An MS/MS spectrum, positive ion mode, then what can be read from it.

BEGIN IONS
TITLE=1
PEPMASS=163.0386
89.038 100 C7H5+ (C2H2O3 lost)
96.044 33
106.065 12
117.032 35 C8H5O+ (CH2O2 lost)
120.043 14
123.043 13
135.043 32 C8H7O2+ (CO lost)
145.072 19
146.084 21
161.106 13
END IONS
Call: C9H7O3+; most likely C9H6O3 as [M+H]+. No structure assigned. RT = 1.6 min

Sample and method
Source given for the study: food metagenome
Acquired on: maXis
Sample metadata: extract: ethanol; method: C18 RP-UHPLC, Bruker maXis Impact Q-TOF, positive mode LC-MS/MS; material: food and beverage
Title: Global Foodomics dataset 3500
